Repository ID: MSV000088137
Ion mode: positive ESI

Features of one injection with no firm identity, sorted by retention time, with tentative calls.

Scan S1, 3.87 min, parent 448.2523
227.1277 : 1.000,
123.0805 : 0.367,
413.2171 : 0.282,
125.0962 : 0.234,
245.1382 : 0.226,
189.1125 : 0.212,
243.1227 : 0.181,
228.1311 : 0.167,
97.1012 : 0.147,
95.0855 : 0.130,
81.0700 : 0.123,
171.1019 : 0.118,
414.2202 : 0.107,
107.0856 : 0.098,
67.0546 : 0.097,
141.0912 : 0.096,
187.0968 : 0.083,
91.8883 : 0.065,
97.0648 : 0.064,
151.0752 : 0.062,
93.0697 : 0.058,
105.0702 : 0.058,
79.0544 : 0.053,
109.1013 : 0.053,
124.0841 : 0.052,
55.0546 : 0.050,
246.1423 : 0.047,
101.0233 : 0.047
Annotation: Best ion formula, uncertain: C21H38NO9+.
Assigned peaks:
- 55.0546 C4H7+
- 67.0546 C5H7+
- 79.0544 C6H7+
- 81.0700 C6H9+
- 93.0697 C7H9+
- 95.0855 C7H11+
- 97.0648 C6H9O+
- 97.1012 C7H13+
- 101.0233 C4H5O3+
- 105.0702 C8H9+
- 107.0856 C8H11+
- 109.1013 C8H13+
- 123.0805 C8H11O+
- 125.0962 C8H13O+
- 141.0912 C8H13O2+
- 151.0752 C9H11O2+
- 171.1019 C9H15O3+
- 187.0968 C9H15O4+
- 189.1125 C9H17O4+
- 227.1277 C12H19O4+
- 243.1227 C12H19O5+
- 245.1382 C12H21O5+
- 413.2171 C21H33O8+ loss of H2O + NH3

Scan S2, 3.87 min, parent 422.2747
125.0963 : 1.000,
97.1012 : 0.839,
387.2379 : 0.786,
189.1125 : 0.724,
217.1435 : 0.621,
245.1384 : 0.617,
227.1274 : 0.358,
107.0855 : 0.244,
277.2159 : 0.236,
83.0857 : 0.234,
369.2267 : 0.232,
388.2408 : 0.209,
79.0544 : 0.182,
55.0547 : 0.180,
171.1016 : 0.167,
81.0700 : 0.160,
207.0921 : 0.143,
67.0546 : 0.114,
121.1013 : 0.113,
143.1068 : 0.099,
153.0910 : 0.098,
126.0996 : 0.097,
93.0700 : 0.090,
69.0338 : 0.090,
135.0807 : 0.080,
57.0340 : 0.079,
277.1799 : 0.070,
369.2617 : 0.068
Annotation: Best ion formula, uncertain: C20H40NO8+.
Assigned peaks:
- 55.0547 C4H7+
- 57.0340 C3H5O+
- 67.0546 C5H7+
- 69.0338 C4H5O+
- 79.0544 C6H7+
- 81.0700 C6H9+
- 83.0857 C6H11+
- 93.0700 C7H9+
- 97.1012 C7H13+
- 107.0855 C8H11+
- 121.1013 C9H13+
- 125.0963 C8H13O+
- 135.0807 C9H11O+
- 143.1068 C8H15O2+
- 153.0910 C9H13O2+
- 171.1016 C9H15O3+
- 189.1125 C9H17O4+
- 217.1435 C11H21O4+
- 227.1274 C12H19O4+
- 245.1384 C12H21O5+
- 277.1799 C17H25O3+
- 277.2159 C18H29O2+
- 369.2267 C20H33O6+ loss of 2 H2O + NH3
- 387.2379 C20H35O7+ loss of H2O + NH3

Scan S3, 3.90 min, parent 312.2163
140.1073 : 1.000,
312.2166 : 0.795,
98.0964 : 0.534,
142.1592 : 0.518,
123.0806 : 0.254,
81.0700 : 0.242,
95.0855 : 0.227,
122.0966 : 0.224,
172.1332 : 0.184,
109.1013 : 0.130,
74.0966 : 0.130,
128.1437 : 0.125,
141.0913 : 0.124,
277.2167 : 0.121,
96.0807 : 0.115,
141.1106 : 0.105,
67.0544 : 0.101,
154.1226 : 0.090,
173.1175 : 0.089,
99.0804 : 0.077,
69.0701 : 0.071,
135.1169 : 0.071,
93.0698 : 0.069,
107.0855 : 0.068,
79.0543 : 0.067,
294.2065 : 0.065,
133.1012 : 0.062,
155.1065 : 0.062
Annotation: Best ion formula, uncertain: C17H30NO4+. A better scan would help confirm this.
Assigned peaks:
- 67.0544 C5H7+
- 69.0701 C5H9+
- 74.0966 C4H12N+
- 79.0543 C6H7+
- 81.0700 C6H9+
- 93.0698 C7H9+
- 95.0855 C7H11+
- 96.0807 C6H10N+
- 98.0964 C6H12N+
- 99.0804 C6H11O+
- 107.0855 C8H11+
- 109.1013 C8H13+
- 122.0966 C8H12N+
- 123.0806 C8H11O+
- 128.1437 C8H18N+
- 133.1012 C10H13+
- 135.1169 C10H15+
- 140.1073 C8H14NO+
- 141.0913 C8H13O2+
- 142.1592 C9H20N+
- 154.1226 C9H16NO+
- 155.1065 C9H15O2+
- 172.1332 C9H18NO2+
- 173.1175 C9H17O3+
- 294.2065 C17H28NO3+ loss of H2O
- 312.2166 C17H30NO4+ (precursor)

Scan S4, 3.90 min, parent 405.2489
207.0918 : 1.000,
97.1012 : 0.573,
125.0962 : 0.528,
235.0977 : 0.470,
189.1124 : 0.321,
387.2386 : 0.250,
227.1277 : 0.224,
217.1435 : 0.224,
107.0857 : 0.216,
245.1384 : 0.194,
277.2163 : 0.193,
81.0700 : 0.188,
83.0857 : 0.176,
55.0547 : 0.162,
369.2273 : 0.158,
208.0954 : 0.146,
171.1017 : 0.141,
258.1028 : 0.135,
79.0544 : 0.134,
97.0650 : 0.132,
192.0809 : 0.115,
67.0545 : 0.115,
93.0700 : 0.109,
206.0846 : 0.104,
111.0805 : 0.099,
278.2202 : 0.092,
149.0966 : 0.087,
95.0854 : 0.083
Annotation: The ion is C20H37O8+.
Assigned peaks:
- 55.0547 C4H7+
- 67.0545 C5H7+
- 79.0544 C6H7+
- 81.0700 C6H9+
- 83.0857 C6H11+
- 93.0700 C7H9+
- 95.0854 C7H11+
- 97.0650 C6H9O+
- 97.1012 C7H13+
- 107.0857 C8H11+
- 111.0805 C7H11O+
- 125.0962 C8H13O+
- 149.0966 C10H13O+
- 171.1017 C9H15O3+
- 189.1124 C9H17O4+
- 217.1435 C11H21O4+
- 227.1277 C12H19O4+
- 245.1384 C12H21O5+
- 277.2163 C18H29O2+
- 369.2273 C20H33O6+ loss of 2 H2O
- 387.2386 C20H35O7+ loss of H2O

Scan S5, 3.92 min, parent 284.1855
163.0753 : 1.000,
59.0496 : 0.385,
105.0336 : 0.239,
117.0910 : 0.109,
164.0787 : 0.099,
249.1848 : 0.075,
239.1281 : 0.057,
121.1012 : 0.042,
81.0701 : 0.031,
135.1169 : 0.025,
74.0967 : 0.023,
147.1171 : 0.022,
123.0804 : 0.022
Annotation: Best ion formula, uncertain: C15H26NO4+. Much of the strong signal is not assigned to this ion.

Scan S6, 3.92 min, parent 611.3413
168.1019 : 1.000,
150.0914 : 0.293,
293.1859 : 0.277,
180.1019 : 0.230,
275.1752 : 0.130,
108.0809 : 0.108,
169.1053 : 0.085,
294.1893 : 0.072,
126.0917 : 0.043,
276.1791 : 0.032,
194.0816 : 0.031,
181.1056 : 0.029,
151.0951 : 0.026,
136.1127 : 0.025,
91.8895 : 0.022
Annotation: Best ion formula, uncertain: C33H47N4O7+. Class: Tetrapyrroles and derivatives.
Assigned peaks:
- 108.0809 C7H10N+
- 126.0917 C7H12NO+
- 150.0914 C9H12NO+
- 168.1019 C9H14NO2+
- 180.1019 C10H14NO2+
- 275.1752 C16H23N2O2+
- 293.1859 C16H25N2O3+

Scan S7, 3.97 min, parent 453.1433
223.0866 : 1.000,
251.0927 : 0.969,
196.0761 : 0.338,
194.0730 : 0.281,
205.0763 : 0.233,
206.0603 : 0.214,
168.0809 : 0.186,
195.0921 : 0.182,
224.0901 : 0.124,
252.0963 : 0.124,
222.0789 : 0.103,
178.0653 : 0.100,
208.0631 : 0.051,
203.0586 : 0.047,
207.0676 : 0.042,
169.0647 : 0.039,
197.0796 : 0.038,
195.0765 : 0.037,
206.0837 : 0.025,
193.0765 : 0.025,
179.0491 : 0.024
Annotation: Tentatively CCCCc1nc(Cl)c(C(=O)O)n1Cc1ccc(-c2ccc(O)cc2-c2nn[nH]n2)cc1 or a related isomer (C22H21ClN6O3, [M+H]+). Class: Benzene and substituted derivatives.
Candidates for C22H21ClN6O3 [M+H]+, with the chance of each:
- CCCCc1nc(Cl)c(C(=O)O)n1Cc1ccc(-c2ccccc2-c2nn[nH]n2)c(O)c1 (in silico): 0.09
- CCCCc1nc(Cl)c(C(=O)O)n1Cc1ccc(-c2ccc(O)cc2-c2nn[nH]n2)cc1: 0.08
- CCCCc1nc(Cl)c(C(=O)O)n1Cc1ccc(-c2cc(O)ccc2-c2nn[nH]n2)cc1 (in silico): 0.04
- none of these: 0.79
Assigned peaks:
- 168.0809 C12H10N+
- 178.0653 C13H8N+
- 194.0730 C11H13ClN+
- 195.0921 C13H11N2+
- 196.0761 C13H10NO+
- 203.0586 C8H12ClN2O2+
- 205.0763 C14H9N2+
- 206.0603 C14H8NO+
- 222.0789 C11H13ClN3+
- 223.0866 C14H11N2O+
- 251.0927 C14H11N4O+

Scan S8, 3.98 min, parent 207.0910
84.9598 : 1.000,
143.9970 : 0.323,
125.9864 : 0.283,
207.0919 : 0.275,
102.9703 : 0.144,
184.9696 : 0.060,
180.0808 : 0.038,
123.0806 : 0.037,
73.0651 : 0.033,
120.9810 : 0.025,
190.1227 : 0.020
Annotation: Best ion formula, uncertain: C14H11N2+. Possibly formed in the source. Much of the strong signal is not assigned to this ion.

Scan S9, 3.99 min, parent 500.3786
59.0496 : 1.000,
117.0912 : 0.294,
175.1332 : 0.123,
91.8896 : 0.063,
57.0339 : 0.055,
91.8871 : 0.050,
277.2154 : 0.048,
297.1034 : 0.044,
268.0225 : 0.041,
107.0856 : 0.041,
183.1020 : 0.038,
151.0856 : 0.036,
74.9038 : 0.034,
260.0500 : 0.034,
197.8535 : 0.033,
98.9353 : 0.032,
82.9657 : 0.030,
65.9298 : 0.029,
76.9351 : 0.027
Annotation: [M+NH4]+ of C24H50O9; best candidate, uncertain: PPG (8), CC(O)COC(C)COC(C)COC(C)COC(C)COC(C)COC(C)COC(C)CO. Class: Organooxygen compounds.
Candidates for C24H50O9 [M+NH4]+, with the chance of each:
- PPG (8), CC(O)COC(C)COC(C)COC(C)COC(C)COC(C)COC(C)COC(C)CO: 0.69
- CC(O)COC(C)COC(C)COC(C)COCC(C)OCC(C)OCC(C)OCC(C)O: 0.06
- none of these: 0.25
Assigned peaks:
- 57.0339 C3H5O+
- 59.0496 C3H7O+
- 107.0856 C8H11+
- 117.0912 C6H13O2+
- 175.1332 C9H19O3+

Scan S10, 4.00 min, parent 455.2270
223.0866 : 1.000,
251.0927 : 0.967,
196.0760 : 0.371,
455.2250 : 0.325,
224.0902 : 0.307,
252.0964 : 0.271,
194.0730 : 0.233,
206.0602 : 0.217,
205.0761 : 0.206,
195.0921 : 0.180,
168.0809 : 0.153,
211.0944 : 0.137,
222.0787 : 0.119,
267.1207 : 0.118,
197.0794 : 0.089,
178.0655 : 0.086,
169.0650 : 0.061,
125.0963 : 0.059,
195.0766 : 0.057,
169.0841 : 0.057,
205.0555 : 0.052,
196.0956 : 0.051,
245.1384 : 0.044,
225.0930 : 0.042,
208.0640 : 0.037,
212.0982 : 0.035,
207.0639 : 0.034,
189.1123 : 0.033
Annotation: Best ion formula, uncertain: C21H36NaO9+. A better scan would help confirm this. Much of the strong signal is not assigned to this ion.

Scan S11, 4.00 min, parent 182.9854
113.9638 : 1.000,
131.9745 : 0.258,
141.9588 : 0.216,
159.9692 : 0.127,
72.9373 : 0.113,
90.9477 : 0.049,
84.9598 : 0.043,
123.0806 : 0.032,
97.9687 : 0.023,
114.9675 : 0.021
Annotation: Likely inorganic or metal-containing ion.

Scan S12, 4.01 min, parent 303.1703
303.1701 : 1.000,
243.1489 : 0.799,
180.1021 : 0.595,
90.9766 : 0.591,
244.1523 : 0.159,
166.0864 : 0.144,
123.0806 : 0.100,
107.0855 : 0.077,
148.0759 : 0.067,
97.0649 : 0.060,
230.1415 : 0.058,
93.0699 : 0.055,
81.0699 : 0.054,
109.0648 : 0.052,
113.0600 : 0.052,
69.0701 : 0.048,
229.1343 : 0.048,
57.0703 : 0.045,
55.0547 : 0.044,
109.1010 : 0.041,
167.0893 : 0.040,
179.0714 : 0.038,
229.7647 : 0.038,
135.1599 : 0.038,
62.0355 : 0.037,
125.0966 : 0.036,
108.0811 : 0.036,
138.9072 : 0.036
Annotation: Likely formula C17H22N2O3 ([M+H]+, ion C17H23N2O3+).
Candidates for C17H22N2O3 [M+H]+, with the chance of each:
- CCC1=C(C)C(=O)NC1=Cc1[nH]c(C)c(CCC(=O)O)c1C: 0.29
- none of these: 0.71
Assigned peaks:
- 55.0547 C4H7+
- 57.0703 C4H9+
- 69.0701 C5H9+
- 81.0699 C6H9+
- 93.0699 C7H9+
- 97.0649 C6H9O+
- 107.0855 C8H11+
- 108.0811 C7H10N+
- 109.0648 C7H9O+
- 109.1010 C8H13+
- 113.0600 C6H9O2+
- 123.0806 C8H11O+
- 125.0966 C8H13O+
- 148.0759 C9H10NO+
- 166.0864 C9H12NO2+
- 180.1021 C10H14NO2+
- 229.1343 C14H17N2O+ loss of C3H6O2
- 243.1489 C15H19N2O+ loss of C2H4O2
- 303.1701 C17H23N2O3+ (precursor)

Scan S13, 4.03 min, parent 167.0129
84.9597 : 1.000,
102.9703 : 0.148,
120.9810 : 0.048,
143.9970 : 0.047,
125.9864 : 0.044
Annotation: Likely inorganic or metal-containing ion.

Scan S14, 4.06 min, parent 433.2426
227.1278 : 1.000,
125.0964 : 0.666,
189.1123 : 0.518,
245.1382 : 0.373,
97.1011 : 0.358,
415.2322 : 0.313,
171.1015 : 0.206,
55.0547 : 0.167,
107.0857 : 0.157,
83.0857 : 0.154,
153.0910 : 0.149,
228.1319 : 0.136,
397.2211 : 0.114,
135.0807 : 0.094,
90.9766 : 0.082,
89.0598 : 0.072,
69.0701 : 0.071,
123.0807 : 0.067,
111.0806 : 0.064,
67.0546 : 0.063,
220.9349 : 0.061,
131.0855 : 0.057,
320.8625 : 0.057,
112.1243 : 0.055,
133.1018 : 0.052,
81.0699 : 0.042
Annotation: Likely magnesium adduct ion: MgC18H39N3O5S+.

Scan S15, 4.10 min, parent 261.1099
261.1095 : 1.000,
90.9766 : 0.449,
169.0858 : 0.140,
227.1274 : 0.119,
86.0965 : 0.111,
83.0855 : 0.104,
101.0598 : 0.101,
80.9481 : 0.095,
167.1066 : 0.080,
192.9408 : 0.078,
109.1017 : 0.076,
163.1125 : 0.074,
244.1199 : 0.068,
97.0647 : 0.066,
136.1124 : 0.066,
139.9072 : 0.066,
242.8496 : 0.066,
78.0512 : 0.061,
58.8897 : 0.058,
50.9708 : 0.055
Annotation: By mass alone: 109.1017 C8H13+, 101.0598 C5H9O2+, 97.0647 C6H9O+, 86.0965 C5H12N+, 83.0855 C6H11+. Commonly read as 86.0965 (leucine or isoleucine immonium), though other structures fit. No confident formula. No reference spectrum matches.
